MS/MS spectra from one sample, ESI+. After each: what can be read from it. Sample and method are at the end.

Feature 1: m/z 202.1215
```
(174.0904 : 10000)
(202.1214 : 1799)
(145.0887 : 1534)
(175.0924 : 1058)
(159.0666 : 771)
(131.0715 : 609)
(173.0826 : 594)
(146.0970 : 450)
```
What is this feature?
Tentatively 6-ethoxy-2,4-dimethylquinoline, CCOc1ccc2nc(C)cc(C)c2c1 (C13H15NO, [M+H]+). Class: Quinolines and derivatives. Retention time: 3.8 min.
Chance of each structure for C13H15NO [M+H]+: 6-ethoxy-2,4-dimethylquinoline, CCOc1ccc2nc(C)cc(C)c2c1: 68%; not listed: 32%
Fragment ions: 145.0887: C10H11N+•; 174.0904: C11H12NO+; 202.1214: C13H16NO+ (precursor)

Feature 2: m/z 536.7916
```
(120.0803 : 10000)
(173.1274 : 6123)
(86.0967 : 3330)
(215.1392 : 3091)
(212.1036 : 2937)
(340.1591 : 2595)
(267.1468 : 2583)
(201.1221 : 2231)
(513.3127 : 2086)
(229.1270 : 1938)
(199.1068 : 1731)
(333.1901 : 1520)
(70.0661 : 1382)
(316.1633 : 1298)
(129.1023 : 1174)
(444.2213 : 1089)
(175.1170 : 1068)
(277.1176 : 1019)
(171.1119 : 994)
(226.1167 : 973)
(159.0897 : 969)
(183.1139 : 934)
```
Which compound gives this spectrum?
Small ions: 129.1023 C6H13N2O+, 120.0803 C8H10N+, 86.0967 C5H12N+. Often a marker: 120.0803 (phenylalanine immonium), 86.0967 (leucine or isoleucine immonium); isomers are possible. Retention time: 3.8 min.

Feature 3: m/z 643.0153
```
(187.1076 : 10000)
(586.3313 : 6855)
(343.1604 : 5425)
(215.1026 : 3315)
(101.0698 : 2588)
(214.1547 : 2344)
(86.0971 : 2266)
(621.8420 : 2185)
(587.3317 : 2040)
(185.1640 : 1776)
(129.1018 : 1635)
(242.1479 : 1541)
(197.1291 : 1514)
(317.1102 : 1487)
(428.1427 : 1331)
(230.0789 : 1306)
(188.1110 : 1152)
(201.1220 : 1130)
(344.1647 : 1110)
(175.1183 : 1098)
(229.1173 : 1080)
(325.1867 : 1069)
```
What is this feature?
Small ions: 129.1018 C6H13N2O+, 101.0698 C4H9N2O+. Retention time: 3.8 min.

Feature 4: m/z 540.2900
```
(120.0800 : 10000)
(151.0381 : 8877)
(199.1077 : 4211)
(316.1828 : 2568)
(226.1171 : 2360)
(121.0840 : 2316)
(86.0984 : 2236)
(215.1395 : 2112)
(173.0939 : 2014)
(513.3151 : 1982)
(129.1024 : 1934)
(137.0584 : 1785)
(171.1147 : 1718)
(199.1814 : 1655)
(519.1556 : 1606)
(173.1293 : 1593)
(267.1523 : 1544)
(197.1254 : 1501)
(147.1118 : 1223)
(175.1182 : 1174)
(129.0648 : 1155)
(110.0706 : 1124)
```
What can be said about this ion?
Small ions: 147.1118 C6H15N2O2+, 129.1024 C6H13N2O+, 129.0648 C5H9N2O2+, 120.0800 C8H10N+, 110.0706 C5H8N3+. Often a marker: 120.0800 (phenylalanine immonium); isomers are possible. Retention time: 3.8 min.

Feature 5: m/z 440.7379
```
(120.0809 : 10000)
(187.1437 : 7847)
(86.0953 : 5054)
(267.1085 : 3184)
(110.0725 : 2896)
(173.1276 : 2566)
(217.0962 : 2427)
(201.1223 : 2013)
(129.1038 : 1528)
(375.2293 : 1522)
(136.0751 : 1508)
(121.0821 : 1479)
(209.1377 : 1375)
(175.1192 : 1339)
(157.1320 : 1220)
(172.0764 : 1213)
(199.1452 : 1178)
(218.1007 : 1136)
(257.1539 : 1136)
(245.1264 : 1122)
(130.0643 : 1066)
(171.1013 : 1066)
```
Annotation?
Small ions: 171.1013 C9H15O3+, 136.0751 C8H10NO+, 130.0643 C9H8N+, 120.0809 C8H10N+. Often a marker: 136.0751 (tyrosine immonium), 120.0809 (phenylalanine immonium); isomers are possible. Retention time: 3.8 min.

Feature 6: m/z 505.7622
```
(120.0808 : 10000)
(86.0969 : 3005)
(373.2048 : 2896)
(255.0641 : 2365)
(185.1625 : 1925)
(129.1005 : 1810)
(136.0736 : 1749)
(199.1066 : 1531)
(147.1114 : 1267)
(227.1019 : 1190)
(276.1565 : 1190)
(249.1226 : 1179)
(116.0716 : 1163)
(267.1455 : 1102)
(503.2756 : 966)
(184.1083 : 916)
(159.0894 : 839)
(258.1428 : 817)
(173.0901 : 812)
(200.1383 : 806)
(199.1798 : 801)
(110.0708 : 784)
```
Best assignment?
Small ions: 120.0808 C8H10N+, 110.0708 C5H8N3+. Often a marker: 120.0808 (phenylalanine immonium); isomers are possible. Retention time: 3.9 min.

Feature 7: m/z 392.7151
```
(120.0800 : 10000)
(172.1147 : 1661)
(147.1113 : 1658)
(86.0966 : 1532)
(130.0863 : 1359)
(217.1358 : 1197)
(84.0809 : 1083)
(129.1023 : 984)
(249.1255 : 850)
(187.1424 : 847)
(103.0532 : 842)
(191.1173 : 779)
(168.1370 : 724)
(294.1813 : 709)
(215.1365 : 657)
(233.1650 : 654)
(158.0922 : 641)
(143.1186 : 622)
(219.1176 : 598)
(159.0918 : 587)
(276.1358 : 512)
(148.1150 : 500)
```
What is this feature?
Small ions: 159.0918 C10H11N2+, 130.0863 C6H12NO2+, 129.1023 C6H13N2O+, 120.0800 C8H10N+, 103.0532 C8H7+, 86.0966 C5H12N+, 84.0809 C5H10N+. Often a marker: 120.0800 (phenylalanine immonium), 86.0966 (leucine or isoleucine immonium); isomers are possible. Retention time: 3.9 min.

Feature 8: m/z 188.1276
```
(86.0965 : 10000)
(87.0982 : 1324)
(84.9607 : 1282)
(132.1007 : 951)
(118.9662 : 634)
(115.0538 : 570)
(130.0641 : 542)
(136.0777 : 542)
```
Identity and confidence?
Likely formula C9H17NO3 ([M+H]+, ion C9H18NO3+). This scan alone may not settle the call. Retention time: 3.9 min.
Fragment ions: 86.0965: C5H12N+; 132.1007: C6H14NO2+

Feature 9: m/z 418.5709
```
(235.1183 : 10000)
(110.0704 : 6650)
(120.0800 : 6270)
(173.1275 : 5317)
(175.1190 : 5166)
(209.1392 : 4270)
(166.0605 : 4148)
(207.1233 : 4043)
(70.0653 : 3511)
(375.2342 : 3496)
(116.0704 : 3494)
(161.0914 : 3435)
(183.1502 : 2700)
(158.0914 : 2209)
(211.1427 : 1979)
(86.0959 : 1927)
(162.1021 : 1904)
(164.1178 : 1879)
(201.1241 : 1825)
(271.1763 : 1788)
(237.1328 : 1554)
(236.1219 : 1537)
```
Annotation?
Small ions: 164.1178 C9H14N3+, 162.1021 C9H12N3+, 161.0914 C6H13N2O3+, 158.0914 C6H12N3O2+, 120.0800 C8H10N+, 116.0704 C5H10NO2+, 110.0704 C5H8N3+, 86.0959 C5H12N+, 70.0653 C4H8N+. Often a marker: 120.0800 (phenylalanine immonium), 110.0704 (histidine immonium), 86.0959 (leucine or isoleucine immonium); isomers are possible. Retention time: 3.9 min.

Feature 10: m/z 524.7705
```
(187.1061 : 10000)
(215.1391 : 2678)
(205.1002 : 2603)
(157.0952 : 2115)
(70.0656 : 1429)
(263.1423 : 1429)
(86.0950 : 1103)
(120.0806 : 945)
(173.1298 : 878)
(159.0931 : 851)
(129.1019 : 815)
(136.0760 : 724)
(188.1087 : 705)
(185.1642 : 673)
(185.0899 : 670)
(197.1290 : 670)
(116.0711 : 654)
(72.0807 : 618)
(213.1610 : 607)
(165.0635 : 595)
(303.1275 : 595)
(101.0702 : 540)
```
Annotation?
Small ions: 129.1019 C6H13N2O+, 120.0806 C8H10N+, 101.0702 C4H9N2O+, 72.0807 C4H10N+, 70.0656 C4H8N+. Retention time: 3.9 min.

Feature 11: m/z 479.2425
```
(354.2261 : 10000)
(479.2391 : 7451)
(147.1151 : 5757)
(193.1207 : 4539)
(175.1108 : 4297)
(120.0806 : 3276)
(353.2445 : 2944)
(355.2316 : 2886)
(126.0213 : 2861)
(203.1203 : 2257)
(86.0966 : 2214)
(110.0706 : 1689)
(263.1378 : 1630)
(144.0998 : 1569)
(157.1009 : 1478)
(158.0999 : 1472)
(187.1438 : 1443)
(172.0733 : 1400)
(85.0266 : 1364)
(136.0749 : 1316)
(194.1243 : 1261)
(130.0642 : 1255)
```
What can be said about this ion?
Small ions: 157.1009 C12H13+, 130.0642 C9H8N+, 120.0806 C8H10N+, 110.0706 C5H8N3+, 86.0966 C5H12N+. Often a marker: 120.0806 (phenylalanine immonium), 110.0706 (histidine immonium), 86.0966 (leucine or isoleucine immonium); isomers are possible. Retention time: 3.9 min.

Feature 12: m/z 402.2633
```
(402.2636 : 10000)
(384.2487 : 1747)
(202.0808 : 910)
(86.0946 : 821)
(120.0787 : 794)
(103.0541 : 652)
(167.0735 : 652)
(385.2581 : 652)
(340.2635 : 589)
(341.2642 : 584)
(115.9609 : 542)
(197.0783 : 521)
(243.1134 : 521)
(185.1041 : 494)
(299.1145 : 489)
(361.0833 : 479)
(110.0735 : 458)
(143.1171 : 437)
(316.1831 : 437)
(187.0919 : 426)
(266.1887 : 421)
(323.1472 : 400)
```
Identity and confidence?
Ion formula probably C24H36NO4+. Retention time: 4.0 min.

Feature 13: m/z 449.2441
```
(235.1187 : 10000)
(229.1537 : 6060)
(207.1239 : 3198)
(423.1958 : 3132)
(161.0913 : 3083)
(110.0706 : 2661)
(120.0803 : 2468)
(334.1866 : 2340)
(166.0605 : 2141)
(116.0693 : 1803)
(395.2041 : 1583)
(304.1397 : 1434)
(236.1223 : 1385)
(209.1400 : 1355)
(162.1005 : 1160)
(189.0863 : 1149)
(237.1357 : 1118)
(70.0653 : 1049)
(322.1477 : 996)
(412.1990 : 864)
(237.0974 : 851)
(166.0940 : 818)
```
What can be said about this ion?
Reads as magnesium adduct ion (MgC17H37N4O8+). Retention time: 4.0 min.

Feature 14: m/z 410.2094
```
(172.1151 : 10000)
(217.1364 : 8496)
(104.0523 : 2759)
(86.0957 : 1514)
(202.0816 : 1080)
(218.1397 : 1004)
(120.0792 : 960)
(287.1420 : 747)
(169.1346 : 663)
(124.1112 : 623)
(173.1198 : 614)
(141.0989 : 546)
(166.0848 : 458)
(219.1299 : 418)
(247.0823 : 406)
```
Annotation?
Likely formula C20H31N3O4S ([M+H]+, ion C20H32N3O4S+). Class: Polypeptides. Retention time: 4.0 min.
Chance of each structure for C20H31N3O4S [M+H]+: Met-Leu-Phe acetate salt, CSCCC(N)C(=O)NC(CC(C)C)C(=O)NC(Cc1ccccc1)C(=O)O: 30%; Met-Ile-Phe, CCC(C)C(NC(=O)C(N)CCSC)C(=O)NC(Cc1ccccc1)C(=O)O: 10%; not listed: 60%
Fragment ions: 86.0957: C5H12N+; 104.0523: C4H10NS+; 124.1112: C8H14N+; 166.0848: C9H12NO2+; 172.1151: C9H18NS+; 202.0816: C7H12N3O4+; 217.1364: C10H21N2OS+; 287.1420: C13H23N2O3S+

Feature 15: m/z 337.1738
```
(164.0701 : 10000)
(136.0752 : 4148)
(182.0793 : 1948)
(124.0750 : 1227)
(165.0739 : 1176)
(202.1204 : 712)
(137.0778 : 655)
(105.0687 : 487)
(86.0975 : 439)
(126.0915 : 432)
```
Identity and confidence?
Ion formula probably C17H25N2O5+. Retention time: 4.0 min.
Fragment ions: 105.0687: C8H9+; 124.0750: C7H10NO+; 126.0915: C7H12NO+; 136.0752: C8H10NO+; 164.0701: C9H10NO2+

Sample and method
Species: Acinonyx jubatus
Acquired on: maXis
Health: healthy
Method: C18 positive ESI maXis
Material: feces
Treatment: original diet (Special Beef)
Dataset: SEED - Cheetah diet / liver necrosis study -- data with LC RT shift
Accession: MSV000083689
